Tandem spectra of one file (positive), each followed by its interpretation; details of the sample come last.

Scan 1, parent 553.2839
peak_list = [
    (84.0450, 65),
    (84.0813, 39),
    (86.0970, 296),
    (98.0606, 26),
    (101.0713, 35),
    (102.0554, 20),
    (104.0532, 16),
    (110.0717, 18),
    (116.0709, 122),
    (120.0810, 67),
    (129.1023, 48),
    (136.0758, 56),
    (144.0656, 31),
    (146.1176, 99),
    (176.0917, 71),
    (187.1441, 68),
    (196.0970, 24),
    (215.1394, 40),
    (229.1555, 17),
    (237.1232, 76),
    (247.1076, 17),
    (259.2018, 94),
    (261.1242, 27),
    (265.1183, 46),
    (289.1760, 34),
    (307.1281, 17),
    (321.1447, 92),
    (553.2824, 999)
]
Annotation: Low-mass fragments fit 146.1176 C7H16NO2+, 144.0656 C6H10NO3+, 136.0758 C8H10NO+, 129.1023 C6H13N2O+, 120.0810 C8H10N+, 116.0709 C5H10NO2+, 110.0717 C5H8N3+, 102.0554 C4H8NO2+, 101.0713 C4H9N2O+, 84.0813 C5H10N+. Elutes at 4.9 min.

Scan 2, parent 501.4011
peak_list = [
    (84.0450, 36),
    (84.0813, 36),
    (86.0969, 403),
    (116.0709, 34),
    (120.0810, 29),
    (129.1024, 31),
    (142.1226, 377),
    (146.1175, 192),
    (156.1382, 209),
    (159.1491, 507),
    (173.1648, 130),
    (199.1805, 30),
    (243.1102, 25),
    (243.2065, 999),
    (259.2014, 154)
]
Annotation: Low-mass fragments fit 173.1648 C9H21N2O+, 159.1491 C8H19N2O+, 156.1382 C9H18NO+, 146.1175 C7H16NO2+, 142.1226 C8H16NO+, 86.0969 C5H12N+. Tentative formulas, best first: C26H53N4O5+, score 0.21. Elutes at 4.9 min.

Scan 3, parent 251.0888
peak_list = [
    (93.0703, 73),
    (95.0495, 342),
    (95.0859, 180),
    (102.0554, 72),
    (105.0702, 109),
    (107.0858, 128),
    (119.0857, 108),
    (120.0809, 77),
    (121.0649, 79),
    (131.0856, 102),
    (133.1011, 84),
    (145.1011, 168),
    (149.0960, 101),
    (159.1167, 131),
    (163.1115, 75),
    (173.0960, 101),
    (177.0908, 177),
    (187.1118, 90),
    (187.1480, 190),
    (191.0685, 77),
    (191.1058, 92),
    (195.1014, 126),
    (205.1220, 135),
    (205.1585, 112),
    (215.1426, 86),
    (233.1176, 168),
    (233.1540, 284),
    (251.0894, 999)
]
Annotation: Mass differences fit C2H4O2 to 191.0685. Low-mass fragments fit 149.0960 C10H13O+, 121.0649 C8H9O+, 120.0809 C8H10N+, 119.0857 C9H11+, 107.0858 C8H11+, 105.0702 C8H9+, 102.0554 C4H8NO2+, 95.0859 C7H11+, 95.0495 C6H7O+, 93.0703 C7H9+. Elutes at 5.0 min.

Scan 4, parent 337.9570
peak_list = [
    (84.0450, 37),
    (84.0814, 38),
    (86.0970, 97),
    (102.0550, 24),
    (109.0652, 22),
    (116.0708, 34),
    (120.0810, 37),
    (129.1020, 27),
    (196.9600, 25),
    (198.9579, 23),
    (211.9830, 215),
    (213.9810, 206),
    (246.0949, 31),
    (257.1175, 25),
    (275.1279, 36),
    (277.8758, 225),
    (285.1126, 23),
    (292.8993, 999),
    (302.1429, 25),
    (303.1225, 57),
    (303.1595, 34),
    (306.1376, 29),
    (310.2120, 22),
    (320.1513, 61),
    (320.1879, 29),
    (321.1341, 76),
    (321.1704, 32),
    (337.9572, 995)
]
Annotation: Mass differences fit C2H7N to 292.8993. Low-mass fragments fit 86.0970 C5H12N+. Elutes at 5.1 min.

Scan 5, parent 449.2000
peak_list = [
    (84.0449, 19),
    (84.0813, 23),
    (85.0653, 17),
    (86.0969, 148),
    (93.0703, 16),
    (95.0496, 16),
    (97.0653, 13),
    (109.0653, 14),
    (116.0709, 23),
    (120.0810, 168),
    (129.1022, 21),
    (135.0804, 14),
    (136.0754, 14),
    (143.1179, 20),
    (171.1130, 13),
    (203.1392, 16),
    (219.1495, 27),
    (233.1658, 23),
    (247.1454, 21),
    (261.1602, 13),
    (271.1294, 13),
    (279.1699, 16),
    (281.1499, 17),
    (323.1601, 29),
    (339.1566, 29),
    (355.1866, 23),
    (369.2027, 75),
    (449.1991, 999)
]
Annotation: Low-mass fragments fit 171.1130 C8H15N2O2+, 143.1179 C7H15N2O+, 136.0754 C8H10NO+, 129.1022 C6H13N2O+, 120.0810 C8H10N+, 116.0709 C5H10NO2+, 109.0653 C7H9O+, 97.0653 C6H9O+, 95.0496 C6H7O+, 93.0703 C7H9+, 86.0969 C5H12N+, 85.0653 C5H9O+, 84.0813 C5H10N+, 84.0449 C4H6NO+. Elutes at 5.2 min.

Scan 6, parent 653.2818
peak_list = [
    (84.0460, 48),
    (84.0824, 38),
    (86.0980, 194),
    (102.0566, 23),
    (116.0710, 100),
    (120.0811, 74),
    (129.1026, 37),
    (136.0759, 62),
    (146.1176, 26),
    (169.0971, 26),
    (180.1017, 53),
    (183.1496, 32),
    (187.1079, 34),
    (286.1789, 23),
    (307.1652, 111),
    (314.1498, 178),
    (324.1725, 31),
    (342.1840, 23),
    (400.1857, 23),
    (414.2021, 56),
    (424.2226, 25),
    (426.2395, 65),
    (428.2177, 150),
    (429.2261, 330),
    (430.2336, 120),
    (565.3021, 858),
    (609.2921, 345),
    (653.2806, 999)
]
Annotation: Mass differences fit CO2 to 609.2921. Low-mass fragments fit 136.0759 C8H10NO+, 120.0811 C8H10N+, 116.0710 C5H10NO2+. Elutes at 5.3 min.

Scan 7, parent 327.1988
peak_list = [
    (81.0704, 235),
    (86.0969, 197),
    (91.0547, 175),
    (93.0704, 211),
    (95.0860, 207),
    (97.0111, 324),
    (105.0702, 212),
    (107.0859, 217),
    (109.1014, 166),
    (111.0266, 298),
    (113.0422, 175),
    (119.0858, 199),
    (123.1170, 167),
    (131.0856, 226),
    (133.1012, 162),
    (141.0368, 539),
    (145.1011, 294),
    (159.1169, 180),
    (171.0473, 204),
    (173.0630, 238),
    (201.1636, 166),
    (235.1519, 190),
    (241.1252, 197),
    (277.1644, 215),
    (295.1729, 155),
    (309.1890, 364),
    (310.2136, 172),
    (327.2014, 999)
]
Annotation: Mass differences fit H2O to 309.1890, CH4O to 295.1729. Low-mass fragments fit 123.1170 C9H15+, 119.0858 C9H11+, 109.1014 C8H13+, 107.0859 C8H11+, 105.0702 C8H9+, 95.0860 C7H11+, 93.0704 C7H9+, 91.0547 C7H7+, 86.0969 C5H12N+, 81.0704 C6H9+. Elutes at 5.3 min.

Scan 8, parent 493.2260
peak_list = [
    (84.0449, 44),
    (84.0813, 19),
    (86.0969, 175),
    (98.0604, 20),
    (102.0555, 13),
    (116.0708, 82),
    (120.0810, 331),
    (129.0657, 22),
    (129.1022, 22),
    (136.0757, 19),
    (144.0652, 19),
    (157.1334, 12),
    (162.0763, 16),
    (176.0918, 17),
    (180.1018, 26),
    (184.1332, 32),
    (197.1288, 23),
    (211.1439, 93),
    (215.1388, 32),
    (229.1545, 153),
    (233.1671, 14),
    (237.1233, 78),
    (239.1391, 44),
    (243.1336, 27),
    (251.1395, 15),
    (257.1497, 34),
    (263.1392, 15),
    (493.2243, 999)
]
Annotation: Low-mass fragments fit 144.0652 C6H10NO3+, 136.0757 C8H10NO+, 129.1022 C6H13N2O+, 129.0657 C5H9N2O2+, 120.0810 C8H10N+, 116.0708 C5H10NO2+, 98.0604 C5H8NO+, 86.0969 C5H12N+, 84.0813 C5H10N+, 84.0449 C4H6NO+. Elutes at 5.4 min.

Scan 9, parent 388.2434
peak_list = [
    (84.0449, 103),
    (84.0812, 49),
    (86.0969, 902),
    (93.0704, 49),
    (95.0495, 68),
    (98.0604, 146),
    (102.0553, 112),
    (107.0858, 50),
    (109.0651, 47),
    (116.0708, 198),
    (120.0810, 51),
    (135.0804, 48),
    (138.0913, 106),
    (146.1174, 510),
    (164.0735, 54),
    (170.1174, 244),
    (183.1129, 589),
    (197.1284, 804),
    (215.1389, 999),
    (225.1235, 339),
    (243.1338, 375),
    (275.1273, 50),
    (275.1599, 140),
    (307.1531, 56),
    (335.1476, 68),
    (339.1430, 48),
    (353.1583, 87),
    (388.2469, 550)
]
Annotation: Low-mass fragments fit 170.1174 C9H16NO2+, 146.1174 C7H16NO2+, 138.0913 C8H12NO+, 120.0810 C8H10N+, 116.0708 C5H10NO2+, 102.0553 C4H8NO2+, 98.0604 C5H8NO+, 95.0495 C6H7O+, 86.0969 C5H12N+, 84.0449 C4H6NO+. Tentative formulas, best first: C18H34N3O6+, score 0.30. Elutes at 5.5 min.

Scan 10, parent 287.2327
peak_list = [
    (86.0970, 26),
    (114.1280, 177, "C7H16N+"),
    (127.1118, 44, "C8H15O+"),
    (184.1695, 999, "C11H22NO+"),
    (227.1426, 25),
    (231.1011, 32),
    (287.2307, 22, "C15H31N2O3+ (precursor)")
]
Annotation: [M+H]+ of C15H30N2O3; a weak lead is carboxymethyl-dimethyl-[3-(octanoylamino)propyl]azanium, CCCCCCCC(=O)NCCC[N+](C)(C)CC(=O)[O-] or something close to it. Confidence 0.50. Elutes at 5.5 min.
Chance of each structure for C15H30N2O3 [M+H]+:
  carboxymethyl-dimethyl-[3-(octanoylamino)propyl]azanium, CCCCCCCC(=O)NCCC[N+](C)(C)CC(=O)[O-] 0.40
  not listed 0.60

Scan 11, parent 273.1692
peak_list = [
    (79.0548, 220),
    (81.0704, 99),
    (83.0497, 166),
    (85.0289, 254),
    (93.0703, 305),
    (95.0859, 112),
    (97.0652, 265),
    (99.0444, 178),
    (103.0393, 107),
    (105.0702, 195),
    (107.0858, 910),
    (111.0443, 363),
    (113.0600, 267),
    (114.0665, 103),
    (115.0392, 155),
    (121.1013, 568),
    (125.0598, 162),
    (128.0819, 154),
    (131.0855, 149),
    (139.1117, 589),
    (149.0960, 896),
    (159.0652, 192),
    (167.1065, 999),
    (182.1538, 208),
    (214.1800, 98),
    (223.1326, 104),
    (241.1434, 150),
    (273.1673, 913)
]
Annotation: Mass differences fit CH4O to 241.1434. Tentative formulas, best first: C14H25O5+, score 0.83. If right, neutral C14H24O5, [M+H]+. Under C14H25O5+: peaks explained: 241.1434 C13H21O4+, 223.1326 C13H19O3+, 167.1065 C10H15O2+, 159.0652 C7H11O4+, 149.0960 C10H13O+, 139.1117 C9H15O+, 125.0598 C7H9O2+, 115.0392 C5H7O3+, 113.0600 C6H9O2+, 111.0443 C6H7O2+, 107.0858 C8H11+, 105.0702 C8H9+, 103.0393 C4H7O3+, 99.0444 C5H7O2+, 97.0652 C6H9O+, 95.0859 C7H11+, 93.0703 C7H9+, 85.0289 C4H5O2+, 83.0497 C5H7O+, 81.0704 C6H9+, 79.0548 C6H7+. Elutes at 5.6 min.

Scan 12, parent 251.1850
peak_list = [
    (81.0705, 95, "C6H9+"),
    (89.0602, 999, "C4H9O2+"),
    (93.0704, 94, "C7H9+"),
    (95.0496, 274, "C6H7O+"),
    (95.0859, 104, "C7H11+"),
    (105.0702, 117, "C8H9+"),
    (107.0859, 118, "C8H11+"),
    (109.0651, 110, "C7H9O+"),
    (119.0856, 113, "C9H11+"),
    (121.1014, 110),
    (123.0806, 110, "C8H11O+"),
    (131.0856, 124),
    (133.0861, 238),
    (135.0805, 145),
    (145.1013, 187),
    (149.0961, 169, "C10H13O+"),
    (159.1167, 108),
    (163.1116, 189, "C11H15O+"),
    (173.0960, 207),
    (177.0913, 107),
    (187.1118, 117),
    (191.1062, 225),
    (205.1219, 162),
    (215.1426, 95),
    (219.1003, 95),
    (233.1176, 242),
    (233.1542, 147),
    (251.1848, 98, "C12H27O5+ (precursor)")
]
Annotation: [M+H]+ of C12H26O5; a weak lead is Tetraethyleneglycol monobutyl ether, CCCCOCCOCCOCCOCCO or something close to it. Class: Organooxygen compounds. Confidence 0.55. Elutes at 5.6 min.
Chance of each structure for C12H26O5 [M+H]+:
  Tetraethyleneglycol monobutyl ether, CCCCOCCOCCOCCOCCO 0.40
  not listed 0.60

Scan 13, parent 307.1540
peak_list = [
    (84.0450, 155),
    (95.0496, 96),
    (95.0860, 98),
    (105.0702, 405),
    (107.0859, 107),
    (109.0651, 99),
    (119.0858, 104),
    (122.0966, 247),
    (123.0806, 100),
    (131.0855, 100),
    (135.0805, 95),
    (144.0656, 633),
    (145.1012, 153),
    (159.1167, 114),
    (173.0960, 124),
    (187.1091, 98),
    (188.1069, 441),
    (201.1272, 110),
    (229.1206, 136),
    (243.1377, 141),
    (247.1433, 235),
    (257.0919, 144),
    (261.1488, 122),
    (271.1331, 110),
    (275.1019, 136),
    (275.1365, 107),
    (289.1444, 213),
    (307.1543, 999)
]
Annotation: Mass differences fit H2O to 289.1444, 2 H2O to 271.1331, CH2O2 to 261.1488, CH2O2 + H2O to 243.1377. Low-mass fragments fit 159.1167 C12H15+, 144.0656 C6H10NO3+, 123.0806 C8H11O+, 122.0966 C8H12N+, 119.0858 C9H11+, 109.0651 C7H9O+, 107.0859 C8H11+, 105.0702 C8H9+, 95.0860 C7H11+, 95.0496 C6H7O+. Elutes at 5.6 min.

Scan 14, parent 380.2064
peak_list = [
    (86.0970, 136, "C5H12N+"),
    (91.0547, 456, "C7H7+"),
    (117.0702, 128, "C9H9+"),
    (120.0811, 195, "C8H10N+"),
    (129.0700, 121, "C10H9+"),
    (131.0856, 373),
    (141.0699, 125, "C11H9+"),
    (155.0855, 133, "C12H11+"),
    (206.1176, 317, "C12H16NO2+"),
    (208.0967, 123, "C11H14NO3+"),
    (218.1006, 131),
    (223.1482, 230, "C17H19+"),
    (233.1332, 128, "C18H17+"),
    (242.1005, 227),
    (251.1430, 937, "C18H19O+"),
    (260.1110, 292),
    (268.1696, 227, "C18H22NO+"),
    (274.1263, 338),
    (291.1340, 206),
    (292.1370, 999),
    (302.1200, 121),
    (320.1307, 188),
    (326.1759, 125, "C20H24NO3+"),
    (344.1864, 305, "C20H26NO4+"),
    (352.1583, 533),
    (362.1975, 530, "C20H28NO5+"),
    (363.1428, 146),
    (380.2054, 134, "C20H30NO6+ (precursor)")
]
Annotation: Likely formula C20H29NO6 ([M+H]+, ion C20H30NO6+). Confidence 0.84. Elutes at 5.9 min.

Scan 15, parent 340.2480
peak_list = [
    (79.0548, 87, "C6H7+"),
    (81.0705, 220, "C6H9+"),
    (86.0970, 87, "C5H12N+"),
    (90.0555, 999, "C3H8NO2+"),
    (93.0704, 108, "C7H9+"),
    (95.0860, 227, "C7H11+"),
    (101.0602, 223, "C5H9O2+"),
    (105.0703, 97, "C8H9+"),
    (107.0859, 112, "C8H11+"),
    (109.1015, 214, "C8H13+"),
    (118.0864, 166, "C5H12NO2+"),
    (119.0857, 105, "C9H11+"),
    (121.1015, 113),
    (123.1170, 91, "C9H15+"),
    (131.0704, 319, "C6H11O3+"),
    (133.1013, 87),
    (245.1169, 123),
    (251.2006, 152, "C16H27O2+"),
    (259.1332, 159),
    (277.1430, 192),
    (280.2268, 156, "C17H30NO2+"),
    (287.1323, 154),
    (291.1232, 87),
    (305.1431, 368),
    (305.1789, 118),
    (308.2277, 96),
    (323.1160, 104),
    (323.1543, 377)
]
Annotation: Tentatively the lipid FA 16:2;O amide of alanine (C19H33NO4, [M+H]+). Confidence 0.69. Elutes at 6.0 min.

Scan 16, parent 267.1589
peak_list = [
    (95.0496, 78, "C6H7O+"),
    (105.0702, 65, "C8H9+"),
    (107.0858, 69, "C8H11+"),
    (109.0651, 66, "C7H9O+"),
    (119.0857, 117, "C9H11+"),
    (121.1013, 62),
    (123.0805, 66, "C8H11O+"),
    (133.1012, 89),
    (137.0596, 73, "C8H9O2+"),
    (145.1011, 59),
    (147.0804, 77, "C10H11O+"),
    (161.0959, 118, "C11H13O+"),
    (165.0546, 142, "C9H9O3+"),
    (165.0909, 99, "C10H13O2+"),
    (175.1117, 69, "C12H15O+"),
    (189.0909, 135, "C12H13O2+"),
    (189.1271, 83, "C13H17O+"),
    (193.0495, 166),
    (203.1065, 101, "C13H15O2+"),
    (203.1429, 92, "C14H19O+"),
    (207.1013, 245, "C12H15O3+"),
    (221.1171, 186, "C13H17O3+"),
    (221.1521, 59),
    (231.1013, 118),
    (231.1378, 122, "C15H19O2+"),
    (249.1119, 999),
    (249.1480, 130, "C15H21O3+"),
    (267.1583, 184, "C15H23O4+ (precursor)")
]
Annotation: The ion is C15H23O4+. Confidence 1.00. Elutes at 6.0 min.

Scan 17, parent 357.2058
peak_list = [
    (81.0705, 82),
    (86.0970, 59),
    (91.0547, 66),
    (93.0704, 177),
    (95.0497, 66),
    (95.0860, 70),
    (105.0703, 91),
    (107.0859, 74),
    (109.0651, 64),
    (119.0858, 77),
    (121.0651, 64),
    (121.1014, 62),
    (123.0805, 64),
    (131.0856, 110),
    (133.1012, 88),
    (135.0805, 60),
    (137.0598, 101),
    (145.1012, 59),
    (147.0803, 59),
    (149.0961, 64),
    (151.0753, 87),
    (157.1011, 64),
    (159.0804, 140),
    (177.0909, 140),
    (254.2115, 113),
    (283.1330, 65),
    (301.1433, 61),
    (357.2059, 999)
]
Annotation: Mass differences fit C4H8 to 301.1433. Low-mass fragments fit 157.1011 C12H13+, 149.0961 C10H13O+, 137.0598 C8H9O2+, 123.0805 C8H11O+, 121.0651 C8H9O+, 119.0858 C9H11+, 109.0651 C7H9O+, 107.0859 C8H11+, 105.0703 C8H9+, 95.0860 C7H11+, 95.0497 C6H7O+, 93.0704 C7H9+, 91.0547 C7H7+. Elutes at 6.1 min.

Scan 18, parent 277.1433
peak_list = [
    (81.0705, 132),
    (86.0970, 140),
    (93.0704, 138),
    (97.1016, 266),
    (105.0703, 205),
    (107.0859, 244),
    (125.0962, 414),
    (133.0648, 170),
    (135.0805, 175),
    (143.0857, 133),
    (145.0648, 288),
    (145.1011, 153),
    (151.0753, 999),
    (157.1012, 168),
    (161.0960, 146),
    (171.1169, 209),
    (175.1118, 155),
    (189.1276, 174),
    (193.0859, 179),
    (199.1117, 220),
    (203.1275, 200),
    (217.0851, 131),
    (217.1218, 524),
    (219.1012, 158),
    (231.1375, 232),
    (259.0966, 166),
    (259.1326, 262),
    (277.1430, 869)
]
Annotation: Mass differences fit H2O to 259.1326, CH2O2 to 231.1375, C2H4O2 to 217.1218. Low-mass fragments fit 171.1169 C13H15+, 161.0960 C11H13O+, 157.1012 C12H13+, 151.0753 C9H11O2+, 143.0857 C11H11+, 125.0962 C8H13O+, 107.0859 C8H11+, 105.0703 C8H9+, 97.1016 C7H13+, 93.0704 C7H9+, 86.0970 C5H12N+. Elutes at 6.4 min.

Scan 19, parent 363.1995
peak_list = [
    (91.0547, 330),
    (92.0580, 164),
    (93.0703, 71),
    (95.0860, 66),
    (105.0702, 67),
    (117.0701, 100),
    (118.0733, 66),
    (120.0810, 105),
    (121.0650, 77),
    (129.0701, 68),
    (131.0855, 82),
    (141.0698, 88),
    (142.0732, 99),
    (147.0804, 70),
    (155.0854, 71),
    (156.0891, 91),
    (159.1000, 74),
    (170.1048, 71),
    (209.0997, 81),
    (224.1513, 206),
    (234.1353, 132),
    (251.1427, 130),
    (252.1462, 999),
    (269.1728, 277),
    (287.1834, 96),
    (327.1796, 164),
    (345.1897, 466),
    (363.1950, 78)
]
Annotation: Ion formula probably C20H28NO5+. What was isolated is the M+1 isotope of that ion. Elutes at 6.6 min.

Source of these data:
Source given for the study: environmental samples
Acquired on: Q Exactive
Method: DDA acquisition, positive mode
Material: seawater dissolved organic matter
Dataset: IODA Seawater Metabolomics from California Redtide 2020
